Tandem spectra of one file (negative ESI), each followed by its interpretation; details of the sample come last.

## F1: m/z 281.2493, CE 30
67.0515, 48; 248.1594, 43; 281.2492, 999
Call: Ion formula C18H33O2-; adduct and structure open. This scan alone may not settle the call. Elutes at 344 s.

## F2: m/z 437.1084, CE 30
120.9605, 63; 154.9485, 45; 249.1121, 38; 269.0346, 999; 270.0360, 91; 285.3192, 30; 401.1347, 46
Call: Unknown. Elutes at 344 s.

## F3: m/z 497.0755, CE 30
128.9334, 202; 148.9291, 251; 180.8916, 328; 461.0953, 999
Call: Reads as inorganic or metal-containing ion. Estimated probability 0.65. Elutes at 344 s.

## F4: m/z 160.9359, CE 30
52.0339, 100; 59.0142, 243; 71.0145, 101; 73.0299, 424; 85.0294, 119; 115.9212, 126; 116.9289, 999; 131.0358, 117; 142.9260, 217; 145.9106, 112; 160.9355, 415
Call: Reads as inorganic or metal-containing ion. Estimated probability 0.80. Elutes at 345 s.

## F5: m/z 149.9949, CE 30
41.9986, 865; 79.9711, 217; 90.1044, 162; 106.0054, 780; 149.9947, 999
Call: Tentative composition C5N3O3-. Elutes at 345 s.

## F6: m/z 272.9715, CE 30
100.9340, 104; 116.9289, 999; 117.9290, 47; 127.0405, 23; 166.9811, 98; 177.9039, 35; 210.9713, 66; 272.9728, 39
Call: Reads as inorganic or metal-containing ion. Estimated probability 0.80. Elutes at 346 s.

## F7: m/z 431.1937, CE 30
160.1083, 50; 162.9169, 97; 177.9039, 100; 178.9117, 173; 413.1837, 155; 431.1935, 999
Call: Tentative composition C20H31O10-. This scan alone may not settle the call. Elutes at 346 s.

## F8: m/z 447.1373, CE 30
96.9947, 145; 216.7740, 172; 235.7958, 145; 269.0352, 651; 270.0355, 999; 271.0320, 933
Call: Tentative formulas, best first: C25H20FN2O5- (score 0.34, explains 80%). Elutes at 346 s.

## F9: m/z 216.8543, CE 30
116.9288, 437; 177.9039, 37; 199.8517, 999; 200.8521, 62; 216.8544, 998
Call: Reads as inorganic or metal-containing ion. Estimated probability 0.80. Elutes at 346 s.

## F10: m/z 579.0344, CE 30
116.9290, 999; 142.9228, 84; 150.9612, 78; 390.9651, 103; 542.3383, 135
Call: Reads as inorganic or metal-containing ion. Estimated probability 0.65. Elutes at 346 s.

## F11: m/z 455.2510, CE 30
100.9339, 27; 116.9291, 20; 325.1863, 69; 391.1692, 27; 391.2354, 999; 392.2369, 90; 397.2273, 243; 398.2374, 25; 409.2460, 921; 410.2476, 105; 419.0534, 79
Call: Neutral losses: CH2O2 to 409.2460, CH2O2 + H2O to 391.2354. Tentative formulas, best first: C20H39O11- (score 0.84, explains 47%). Under C20H39O11-: fragment formulas: 409.2460 C19H37O9-, 391.2354 C19H35O8-, 325.1863 C14H29O8-. Elutes at 346 s.

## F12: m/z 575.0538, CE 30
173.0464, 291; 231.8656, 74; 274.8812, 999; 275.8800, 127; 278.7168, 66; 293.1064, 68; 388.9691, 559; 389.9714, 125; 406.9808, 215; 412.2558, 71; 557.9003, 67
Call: Reads as inorganic or metal-containing ion. Estimated probability 0.80. Elutes at 346 s.

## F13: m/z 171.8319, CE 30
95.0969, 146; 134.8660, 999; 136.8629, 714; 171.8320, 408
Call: Reads as inorganic or metal-containing ion. This scan alone may not settle the call. Estimated probability 0.78. Elutes at 347 s.

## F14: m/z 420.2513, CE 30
80.9655, 514; 337.1086, 21; 374.2461, 999 (C21H32N3O3- (CH2O2 lost)); 375.2503, 80; 406.1780, 24
Call: Ion formula C22H34N3O5-; adduct and structure open. This scan alone may not settle the call. Estimated probability 0.96. Elutes at 347 s.

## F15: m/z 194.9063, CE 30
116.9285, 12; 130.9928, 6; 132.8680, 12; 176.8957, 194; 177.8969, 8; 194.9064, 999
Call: Reads as inorganic or metal-containing ion. Estimated probability 0.80. Elutes at 347 s.

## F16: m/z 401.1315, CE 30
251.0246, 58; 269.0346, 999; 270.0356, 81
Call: Tentative formulas, best first: C17H26N2O5PS- (score 0.40, explains 94%). Elutes at 348 s.

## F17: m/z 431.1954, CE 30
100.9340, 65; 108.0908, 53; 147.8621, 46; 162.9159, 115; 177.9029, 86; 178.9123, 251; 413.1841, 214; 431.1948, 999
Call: Tentative composition C20H31O10-. This scan alone may not settle the call. Elutes at 348 s.

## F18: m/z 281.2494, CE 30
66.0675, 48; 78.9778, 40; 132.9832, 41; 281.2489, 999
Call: Ion formula C18H33O2-; adduct and structure open. May be an in-source fragment. Elutes at 348 s.

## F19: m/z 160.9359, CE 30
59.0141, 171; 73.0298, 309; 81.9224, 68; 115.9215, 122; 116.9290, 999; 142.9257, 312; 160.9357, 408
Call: Reads as inorganic or metal-containing ion. Estimated probability 0.80. The spectrum may be mixed. Elutes at 349 s.

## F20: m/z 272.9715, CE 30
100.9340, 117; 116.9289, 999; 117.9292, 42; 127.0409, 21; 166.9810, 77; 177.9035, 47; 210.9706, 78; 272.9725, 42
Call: Reads as inorganic or metal-containing ion. Estimated probability 0.80. Elutes at 350 s.

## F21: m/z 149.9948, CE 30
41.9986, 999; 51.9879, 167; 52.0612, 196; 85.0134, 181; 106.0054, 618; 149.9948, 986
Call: Tentative composition C5N3O3-. Elutes at 350 s.

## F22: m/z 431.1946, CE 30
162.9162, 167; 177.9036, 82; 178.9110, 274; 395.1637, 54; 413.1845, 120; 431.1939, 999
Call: Tentative composition C20H31O10-. This scan alone may not settle the call. Elutes at 350 s.

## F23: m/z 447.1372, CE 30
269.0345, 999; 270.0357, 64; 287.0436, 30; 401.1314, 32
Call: Tentative formulas, best first: C16H23N4O11- (score 0.36, explains 100%). Elutes at 350 s.

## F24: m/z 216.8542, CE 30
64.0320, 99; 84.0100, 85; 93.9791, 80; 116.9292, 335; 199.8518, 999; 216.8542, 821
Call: Reads as inorganic or metal-containing ion. Estimated probability 0.65. Elutes at 350 s.

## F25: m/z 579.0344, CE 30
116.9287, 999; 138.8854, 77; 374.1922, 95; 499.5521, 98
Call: Reads as inorganic or metal-containing ion. Estimated probability 0.65. Elutes at 350 s.

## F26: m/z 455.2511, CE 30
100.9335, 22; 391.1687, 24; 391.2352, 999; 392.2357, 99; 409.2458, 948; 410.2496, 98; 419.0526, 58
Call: Neutral losses: CH2O2 to 409.2458, CH2O2 + H2O to 391.2352. Tentative formulas, best first: C23H40N2O3PS- (score 0.15, explains 63%). Elutes at 351 s.

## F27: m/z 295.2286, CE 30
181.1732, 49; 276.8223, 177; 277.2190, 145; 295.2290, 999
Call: Likely formula C18H32O3 ([M-H]-, ion C18H31O3-). Elutes at 351 s.

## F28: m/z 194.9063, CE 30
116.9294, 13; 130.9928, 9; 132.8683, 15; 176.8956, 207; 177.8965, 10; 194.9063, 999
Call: Reads as inorganic or metal-containing ion. Estimated probability 0.80. Elutes at 351 s.

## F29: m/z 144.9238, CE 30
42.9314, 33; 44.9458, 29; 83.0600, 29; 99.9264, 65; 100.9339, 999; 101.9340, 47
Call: Reads as inorganic or metal-containing ion. This scan alone may not settle the call. Estimated probability 0.78. Elutes at 351 s.

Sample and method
Instrument: Thermo Orbitrap Exploris 120
Sample: strain: isolate GR1; treatment: thermophilic isolate inoculated, 55 C for 48 hours; method: negative ion mode; material: sterilized milk culture; group: thermophile; chromatography: Reversed phase; ACQUITY UPLC HSS T3 (150 x 2.1mm,1.8um)
Project: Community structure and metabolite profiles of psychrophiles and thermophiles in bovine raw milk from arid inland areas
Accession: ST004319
